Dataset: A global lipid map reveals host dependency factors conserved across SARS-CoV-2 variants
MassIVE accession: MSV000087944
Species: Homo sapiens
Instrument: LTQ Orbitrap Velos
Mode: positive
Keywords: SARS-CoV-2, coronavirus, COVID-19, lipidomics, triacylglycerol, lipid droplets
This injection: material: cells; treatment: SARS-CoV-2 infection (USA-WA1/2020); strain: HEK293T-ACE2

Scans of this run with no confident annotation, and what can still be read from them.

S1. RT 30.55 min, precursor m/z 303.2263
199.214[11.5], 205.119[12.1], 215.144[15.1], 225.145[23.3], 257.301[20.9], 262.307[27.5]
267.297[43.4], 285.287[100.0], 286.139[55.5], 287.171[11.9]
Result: Tentative composition C13H32N2NaO4+. Another ion of the same compound would help confirm this. Much of the strong signal is not assigned to this ion.

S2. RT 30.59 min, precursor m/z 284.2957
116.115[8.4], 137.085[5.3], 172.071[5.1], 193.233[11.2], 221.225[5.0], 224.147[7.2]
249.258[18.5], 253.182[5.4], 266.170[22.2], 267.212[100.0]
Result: Tentative composition C18H38NO+. Much of the strong signal is not assigned to this ion.

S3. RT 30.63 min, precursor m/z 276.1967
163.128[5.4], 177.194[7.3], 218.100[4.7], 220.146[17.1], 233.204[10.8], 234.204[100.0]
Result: Tentative composition C17H26NO2+. Much of the strong signal is not assigned to this ion.

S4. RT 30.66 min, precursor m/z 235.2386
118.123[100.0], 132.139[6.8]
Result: Tentative composition C12H31N2O2+. A better scan would help confirm this. Estimated probability 0.80.

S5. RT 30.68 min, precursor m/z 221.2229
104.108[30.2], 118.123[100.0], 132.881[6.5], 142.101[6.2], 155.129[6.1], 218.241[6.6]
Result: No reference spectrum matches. No formula scored well. Fragments with one fitting formula: 118.123 C6H16NO+, 104.108 C5H14NO+.

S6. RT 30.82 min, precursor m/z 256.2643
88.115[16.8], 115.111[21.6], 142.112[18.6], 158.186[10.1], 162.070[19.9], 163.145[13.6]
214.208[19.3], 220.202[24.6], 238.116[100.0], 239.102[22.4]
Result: Ion formula C16H34NO+; adduct and structure open. A better scan would help confirm this. Much of the strong signal is not assigned to this ion.

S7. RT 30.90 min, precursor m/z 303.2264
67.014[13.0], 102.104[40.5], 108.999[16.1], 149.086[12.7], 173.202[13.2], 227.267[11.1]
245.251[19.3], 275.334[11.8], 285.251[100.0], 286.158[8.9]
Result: Tentative composition C13H32N2NaO4+. Another ion of the same compound would help confirm this. Much of the strong signal is not assigned to this ion.

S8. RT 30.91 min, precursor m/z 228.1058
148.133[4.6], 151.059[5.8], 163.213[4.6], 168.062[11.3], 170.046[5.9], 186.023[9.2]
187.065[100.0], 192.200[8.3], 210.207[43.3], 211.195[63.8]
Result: Tentative composition C11H18NO2S+. A better scan would help confirm this.

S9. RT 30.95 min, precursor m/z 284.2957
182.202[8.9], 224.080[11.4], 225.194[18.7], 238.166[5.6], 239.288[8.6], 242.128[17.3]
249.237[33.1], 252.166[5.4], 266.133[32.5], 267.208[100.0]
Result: Tentative composition C18H38NO+. Much of the strong signal is not assigned to this ion.

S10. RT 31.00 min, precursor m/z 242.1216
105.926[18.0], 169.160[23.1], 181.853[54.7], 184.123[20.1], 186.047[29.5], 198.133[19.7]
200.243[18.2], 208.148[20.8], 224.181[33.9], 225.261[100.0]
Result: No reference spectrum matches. No formula scored well. Mass differences fit CO2 to 198.133.

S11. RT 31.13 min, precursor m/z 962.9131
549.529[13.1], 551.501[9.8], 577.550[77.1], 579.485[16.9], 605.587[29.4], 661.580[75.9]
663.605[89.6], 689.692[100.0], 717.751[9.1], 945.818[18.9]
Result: Tentative composition C61H120NO6+. Much of the strong signal is not assigned to this ion.

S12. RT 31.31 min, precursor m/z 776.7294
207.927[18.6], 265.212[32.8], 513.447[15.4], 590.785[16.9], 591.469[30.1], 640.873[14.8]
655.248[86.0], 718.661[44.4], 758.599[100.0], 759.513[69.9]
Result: Tentative composition C53H94NO2+. A better scan would help confirm this.

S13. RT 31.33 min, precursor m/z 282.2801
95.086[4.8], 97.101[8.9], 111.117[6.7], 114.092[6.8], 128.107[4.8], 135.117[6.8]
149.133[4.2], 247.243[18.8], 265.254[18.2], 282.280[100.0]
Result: Assigned ions: 265.254 C18H33O+, 247.243 C18H31+, 97.101 C7H13+. Tentatively the lipid FA 18:1 amide (C18H35NO, [M+H]+). Estimated probability 0.61.

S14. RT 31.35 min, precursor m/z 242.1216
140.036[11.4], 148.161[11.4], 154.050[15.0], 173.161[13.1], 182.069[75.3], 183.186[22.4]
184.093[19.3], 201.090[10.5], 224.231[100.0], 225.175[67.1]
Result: Tentative composition C12H20NO2S+. A better scan would help confirm this. Much of the strong signal is not assigned to this ion.

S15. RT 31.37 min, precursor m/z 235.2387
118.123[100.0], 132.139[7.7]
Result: Tentative composition C12H31N2O2+. Estimated probability 0.86.

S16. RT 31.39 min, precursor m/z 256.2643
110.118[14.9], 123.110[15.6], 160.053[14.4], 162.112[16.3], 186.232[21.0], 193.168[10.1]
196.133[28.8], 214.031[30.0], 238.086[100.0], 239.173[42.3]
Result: Tentative composition C16H34NO+. A better scan would help confirm this. Much of the strong signal is not assigned to this ion.

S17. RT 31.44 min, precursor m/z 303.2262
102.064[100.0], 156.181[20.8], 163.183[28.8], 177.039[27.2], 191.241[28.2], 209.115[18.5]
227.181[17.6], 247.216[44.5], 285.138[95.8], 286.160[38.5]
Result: Tentative composition C13H32N2NaO4+. Another ion of the same compound would help confirm this. Much of the strong signal is not assigned to this ion.

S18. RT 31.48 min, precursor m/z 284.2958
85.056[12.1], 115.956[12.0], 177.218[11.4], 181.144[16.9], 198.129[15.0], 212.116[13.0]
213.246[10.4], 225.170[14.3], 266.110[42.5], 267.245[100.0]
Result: Tentative composition C18H38NO+. Much of the strong signal is not assigned to this ion.

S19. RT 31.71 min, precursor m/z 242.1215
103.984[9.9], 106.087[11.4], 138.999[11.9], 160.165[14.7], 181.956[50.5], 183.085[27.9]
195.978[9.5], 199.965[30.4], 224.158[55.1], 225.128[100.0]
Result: Tentative composition C12H20NO2S+. A better scan would help confirm this. Much of the strong signal is not assigned to this ion.

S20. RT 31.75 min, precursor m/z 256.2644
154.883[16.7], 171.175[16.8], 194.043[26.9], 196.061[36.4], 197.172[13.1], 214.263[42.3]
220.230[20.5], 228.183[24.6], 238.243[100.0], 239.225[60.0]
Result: Tentative composition C16H34NO+. A better scan would help confirm this. Much of the strong signal is not assigned to this ion.

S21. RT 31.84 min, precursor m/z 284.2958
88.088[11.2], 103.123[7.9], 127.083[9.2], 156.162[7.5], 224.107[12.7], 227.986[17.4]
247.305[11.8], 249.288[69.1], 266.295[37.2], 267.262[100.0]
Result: Tentative composition C18H38NO+. A better scan would help confirm this. Much of the strong signal is not assigned to this ion.

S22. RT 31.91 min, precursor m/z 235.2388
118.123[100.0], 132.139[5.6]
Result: Ion formula C12H31N2O2+; adduct and structure open. A better scan would help confirm this. Estimated probability 0.95.

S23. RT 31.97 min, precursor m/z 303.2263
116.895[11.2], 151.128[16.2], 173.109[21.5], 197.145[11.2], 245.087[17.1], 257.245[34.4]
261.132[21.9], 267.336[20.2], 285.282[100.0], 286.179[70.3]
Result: Tentative composition C13H32N2NaO4+. Another ion of the same compound would help confirm this. Much of the strong signal is not assigned to this ion.

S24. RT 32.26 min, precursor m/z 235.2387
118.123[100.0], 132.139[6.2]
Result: Peaks explained: 132.139 C7H18NO+, 118.123 C6H16NO+. Tentative composition C12H31N2O2+. Estimated probability 0.64.

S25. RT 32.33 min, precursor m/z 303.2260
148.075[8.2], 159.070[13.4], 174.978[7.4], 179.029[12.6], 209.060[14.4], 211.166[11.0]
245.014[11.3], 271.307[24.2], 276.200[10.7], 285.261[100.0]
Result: Tentative composition C13H32N2NaO4+. Another ion of the same compound would help confirm this. Much of the strong signal is not assigned to this ion.

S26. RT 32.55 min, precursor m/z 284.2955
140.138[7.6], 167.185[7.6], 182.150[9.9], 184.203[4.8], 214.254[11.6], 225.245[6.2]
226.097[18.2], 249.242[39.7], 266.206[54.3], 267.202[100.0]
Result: Tentative composition C18H38NO+. Much of the strong signal is not assigned to this ion.

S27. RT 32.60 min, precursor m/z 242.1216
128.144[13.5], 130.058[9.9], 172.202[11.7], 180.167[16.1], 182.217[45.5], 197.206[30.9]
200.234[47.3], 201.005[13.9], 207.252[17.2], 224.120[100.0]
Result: Tentative composition C12H20NO2S+. A better scan would help confirm this. Much of the strong signal is not assigned to this ion.

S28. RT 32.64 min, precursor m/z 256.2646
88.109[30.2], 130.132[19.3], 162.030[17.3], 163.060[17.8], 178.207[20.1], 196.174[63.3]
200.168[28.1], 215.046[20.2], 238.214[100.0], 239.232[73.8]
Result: Tentative composition C16H34NO+. A better scan would help confirm this. Much of the strong signal is not assigned to this ion.

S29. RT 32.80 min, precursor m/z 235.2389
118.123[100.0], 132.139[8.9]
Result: Ion formula C12H31N2O2+; adduct and structure open. A better scan would help confirm this. Estimated probability 0.95.

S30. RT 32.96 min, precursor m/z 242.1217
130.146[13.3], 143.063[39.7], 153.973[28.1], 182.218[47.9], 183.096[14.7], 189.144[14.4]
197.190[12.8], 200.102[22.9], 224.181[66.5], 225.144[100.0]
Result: Tentative composition C12H20NO2S+. A better scan would help confirm this. Much of the strong signal is not assigned to this ion.

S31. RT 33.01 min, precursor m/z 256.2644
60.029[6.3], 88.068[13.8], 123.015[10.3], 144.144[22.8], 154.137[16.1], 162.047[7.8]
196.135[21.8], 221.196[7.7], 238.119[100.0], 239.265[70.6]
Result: Tentative composition C16H34NO+. A better scan would help confirm this. Much of the strong signal is not assigned to this ion.

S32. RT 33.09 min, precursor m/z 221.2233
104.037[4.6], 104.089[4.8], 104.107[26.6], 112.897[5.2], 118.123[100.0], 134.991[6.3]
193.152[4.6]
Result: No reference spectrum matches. No formula scored well. Fragments with one fitting formula: 118.123 C6H16NO+, 104.107 C5H14NO+.

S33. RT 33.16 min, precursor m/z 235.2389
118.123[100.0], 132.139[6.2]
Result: Ion formula C12H31N2O2+; adduct and structure open. A better scan would help confirm this. Estimated probability 0.95.

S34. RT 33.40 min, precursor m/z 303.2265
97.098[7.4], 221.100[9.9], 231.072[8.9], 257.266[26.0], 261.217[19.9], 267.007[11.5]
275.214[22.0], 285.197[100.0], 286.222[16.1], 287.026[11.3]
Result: Tentative composition C13H32N2NaO4+. Another ion of the same compound would help confirm this. Much of the strong signal is not assigned to this ion.
